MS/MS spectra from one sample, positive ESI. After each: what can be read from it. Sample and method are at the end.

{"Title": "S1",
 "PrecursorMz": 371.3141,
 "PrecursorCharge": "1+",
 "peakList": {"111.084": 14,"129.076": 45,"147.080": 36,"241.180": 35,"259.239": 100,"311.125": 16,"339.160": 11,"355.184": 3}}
Tentative composition C22H43O4+. A better scan would help confirm this. Much of the strong signal is not assigned to this ion. RT = 11.8 min

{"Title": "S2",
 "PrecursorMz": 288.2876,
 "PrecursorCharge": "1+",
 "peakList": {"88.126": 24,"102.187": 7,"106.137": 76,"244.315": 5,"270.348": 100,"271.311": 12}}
Tentative composition C17H38NO2+. A better scan would help confirm this. Much of the strong signal is not assigned to this ion. RT = 11.1 min

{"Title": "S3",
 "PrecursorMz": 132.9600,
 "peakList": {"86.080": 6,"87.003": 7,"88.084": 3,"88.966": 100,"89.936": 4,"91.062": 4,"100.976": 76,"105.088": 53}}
Likely inorganic or metal-containing ion. A better scan would help confirm this. (p = 0.78). RT = 11.3 min

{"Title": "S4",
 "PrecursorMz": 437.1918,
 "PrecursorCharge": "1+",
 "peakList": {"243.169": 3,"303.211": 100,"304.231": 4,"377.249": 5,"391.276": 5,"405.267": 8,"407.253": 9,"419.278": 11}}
Tentative composition C24H30NaO6+. This ion alone may not settle the call. (p = 0.65). RT = 11.6 min

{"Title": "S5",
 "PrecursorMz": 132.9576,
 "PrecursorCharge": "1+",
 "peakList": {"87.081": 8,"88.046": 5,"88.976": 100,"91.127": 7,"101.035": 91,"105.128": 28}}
Likely inorganic or metal-containing ion. A better scan would help confirm this. (p = 0.67). RT = 11.6 min

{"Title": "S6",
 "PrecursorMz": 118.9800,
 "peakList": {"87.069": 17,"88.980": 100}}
Likely inorganic or metal-containing ion. A better scan would help confirm this. (p = 0.78). RT = 11.5 min

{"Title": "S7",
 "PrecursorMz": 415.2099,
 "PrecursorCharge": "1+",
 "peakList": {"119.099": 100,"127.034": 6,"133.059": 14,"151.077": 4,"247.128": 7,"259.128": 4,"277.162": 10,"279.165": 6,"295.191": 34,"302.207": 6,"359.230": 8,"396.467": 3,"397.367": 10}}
Tentative composition C24H31O6+. A better scan would help confirm this. Much of the strong signal is not assigned to this ion. RT = 11.6 min

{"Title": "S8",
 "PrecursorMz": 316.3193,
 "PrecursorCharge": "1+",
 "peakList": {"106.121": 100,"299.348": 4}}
Tentative composition C19H42NO2+. A better scan would help confirm this. Much of the strong signal is not assigned to this ion. RT = 11.2 min

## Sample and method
Source: Homo sapiens
Acquired on: LTQ Orbitrap Velos (Thermo Scientific)
Sample metadata: material: maternal plasma
Study: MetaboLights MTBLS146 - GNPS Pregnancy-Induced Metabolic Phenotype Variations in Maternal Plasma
